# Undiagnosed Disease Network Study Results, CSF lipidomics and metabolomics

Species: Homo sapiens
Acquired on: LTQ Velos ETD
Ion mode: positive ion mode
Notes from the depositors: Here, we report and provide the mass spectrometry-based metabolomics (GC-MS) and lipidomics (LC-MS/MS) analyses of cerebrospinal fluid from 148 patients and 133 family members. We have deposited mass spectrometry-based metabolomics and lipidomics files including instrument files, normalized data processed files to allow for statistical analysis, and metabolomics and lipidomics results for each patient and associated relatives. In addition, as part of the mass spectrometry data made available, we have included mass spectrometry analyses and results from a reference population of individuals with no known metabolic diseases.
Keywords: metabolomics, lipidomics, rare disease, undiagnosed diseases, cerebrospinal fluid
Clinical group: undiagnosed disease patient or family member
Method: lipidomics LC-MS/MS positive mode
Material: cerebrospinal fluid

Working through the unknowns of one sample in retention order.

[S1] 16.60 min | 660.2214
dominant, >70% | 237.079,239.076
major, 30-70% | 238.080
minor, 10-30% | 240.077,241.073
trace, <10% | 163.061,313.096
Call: No annotation.

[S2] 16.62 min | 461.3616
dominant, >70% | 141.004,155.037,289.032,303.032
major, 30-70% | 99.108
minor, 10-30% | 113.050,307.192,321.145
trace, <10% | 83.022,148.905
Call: The ion is C29H49O4+. A better scan would help confirm this. Much of the strong signal is not assigned to this ion.

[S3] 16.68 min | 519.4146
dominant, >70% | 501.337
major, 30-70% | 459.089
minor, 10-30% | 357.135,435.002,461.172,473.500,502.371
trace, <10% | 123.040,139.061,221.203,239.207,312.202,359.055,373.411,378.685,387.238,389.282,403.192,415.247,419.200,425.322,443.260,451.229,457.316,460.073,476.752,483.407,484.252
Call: Ion formula probably C31H55N2O4+. A better scan would help confirm this. Much of the strong signal is not assigned to this ion.

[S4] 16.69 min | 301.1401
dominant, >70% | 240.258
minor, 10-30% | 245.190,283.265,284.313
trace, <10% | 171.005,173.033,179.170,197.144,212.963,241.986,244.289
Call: The ion is C16H22NaO4+. This ion alone may not settle the call.

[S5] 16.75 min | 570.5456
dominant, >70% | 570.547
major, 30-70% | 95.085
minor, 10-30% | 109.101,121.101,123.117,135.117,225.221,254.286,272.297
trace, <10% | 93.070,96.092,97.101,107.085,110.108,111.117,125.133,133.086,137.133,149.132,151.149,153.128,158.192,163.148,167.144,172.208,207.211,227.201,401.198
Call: By mass alone: 149.132 C11H17+, 135.117 C10H15+, 123.117 C9H15+, 121.101 C9H13+, 111.117 C8H15+, 109.101 C8H13+, 97.101 C7H13+, 95.085 C7H11+.

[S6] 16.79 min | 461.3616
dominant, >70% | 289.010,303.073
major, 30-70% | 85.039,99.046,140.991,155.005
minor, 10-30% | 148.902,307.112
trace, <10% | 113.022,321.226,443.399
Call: The ion is C29H49O4+. A better scan would help confirm this. Much of the strong signal is not assigned to this ion.

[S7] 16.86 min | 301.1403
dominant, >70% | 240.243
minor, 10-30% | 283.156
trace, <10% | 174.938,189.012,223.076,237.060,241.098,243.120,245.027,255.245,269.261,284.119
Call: The ion is C16H22NaO4+. This ion alone may not settle the call.

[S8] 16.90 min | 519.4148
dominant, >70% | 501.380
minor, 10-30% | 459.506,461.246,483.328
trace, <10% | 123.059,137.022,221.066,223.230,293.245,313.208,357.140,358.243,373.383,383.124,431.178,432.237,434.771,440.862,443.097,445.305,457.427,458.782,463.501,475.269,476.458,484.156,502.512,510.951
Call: Ion formula probably C31H55N2O4+. A better scan would help confirm this. Confidence 0.79.

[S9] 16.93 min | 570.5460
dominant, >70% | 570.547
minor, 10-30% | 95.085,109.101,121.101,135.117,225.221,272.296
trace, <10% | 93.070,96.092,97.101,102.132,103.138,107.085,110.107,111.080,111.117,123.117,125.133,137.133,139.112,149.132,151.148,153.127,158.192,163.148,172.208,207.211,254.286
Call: By mass alone: 149.132 C11H17+, 135.117 C10H15+, 123.117 C9H15+, 121.101 C9H13+, 111.117 C8H15+, 109.101 C8H13+, 97.101 C7H13+, 95.085 C7H11+.

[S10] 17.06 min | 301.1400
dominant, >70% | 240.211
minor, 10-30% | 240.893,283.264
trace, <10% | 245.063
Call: The ion is C16H22NaO4+. This ion alone may not settle the call.

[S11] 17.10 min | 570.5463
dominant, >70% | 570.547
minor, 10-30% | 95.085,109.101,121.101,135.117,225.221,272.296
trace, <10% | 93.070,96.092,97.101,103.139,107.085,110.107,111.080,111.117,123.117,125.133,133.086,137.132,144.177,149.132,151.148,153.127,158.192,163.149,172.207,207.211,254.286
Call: By mass alone: 149.132 C11H17+, 135.117 C10H15+, 123.117 C9H15+, 121.101 C9H13+, 111.117 C8H15+, 109.101 C8H13+, 97.101 C7H13+, 95.085 C7H11+.

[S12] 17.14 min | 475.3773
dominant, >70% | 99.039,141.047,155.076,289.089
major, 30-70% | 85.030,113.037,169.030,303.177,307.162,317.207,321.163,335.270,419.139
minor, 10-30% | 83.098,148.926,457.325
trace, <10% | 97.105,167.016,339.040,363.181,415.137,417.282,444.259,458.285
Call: Ion formula probably C30H51O4+. A better scan would help confirm this. Much of the strong signal is not assigned to this ion.

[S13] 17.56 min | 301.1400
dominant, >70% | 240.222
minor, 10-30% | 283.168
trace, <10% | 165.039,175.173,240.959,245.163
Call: The ion is C16H22NaO4+. This ion alone may not settle the call.

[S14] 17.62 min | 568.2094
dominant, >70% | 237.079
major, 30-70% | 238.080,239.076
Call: Tentative formulas, best first: C29H34N3O7S+ (100% of fragment height).

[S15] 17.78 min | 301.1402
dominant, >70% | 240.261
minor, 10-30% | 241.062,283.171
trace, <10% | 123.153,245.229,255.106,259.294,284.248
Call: Ion formula probably C16H22NaO4+. A better scan would help confirm this.

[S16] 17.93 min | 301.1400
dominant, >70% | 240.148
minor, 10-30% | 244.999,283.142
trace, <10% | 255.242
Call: Ion formula probably C16H22NaO4+. Confidence 0.71.
Chance of each structure for C16H22O4 [M+Na]+: Dibutyl phthalate, CCCCOC(=O)c1ccccc1C(=O)OCCCC: 0.09 | MEHP, CCCCC(CC)COC(=O)c1ccccc1C(=O)O: 0.04 | something else: 0.87

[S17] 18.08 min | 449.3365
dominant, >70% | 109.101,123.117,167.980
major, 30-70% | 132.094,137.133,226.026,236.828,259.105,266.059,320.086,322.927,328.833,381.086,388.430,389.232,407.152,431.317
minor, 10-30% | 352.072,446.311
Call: Ion formula probably C26H45N2O4+. A better scan would help confirm this.

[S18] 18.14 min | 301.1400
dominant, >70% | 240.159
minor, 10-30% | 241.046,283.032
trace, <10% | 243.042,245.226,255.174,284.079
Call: The ion is C16H22NaO4+. This ion alone may not settle the call.

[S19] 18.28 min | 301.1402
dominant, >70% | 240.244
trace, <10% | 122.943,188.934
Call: Ion formula probably C16H22NaO4+. This ion alone may not settle the call.
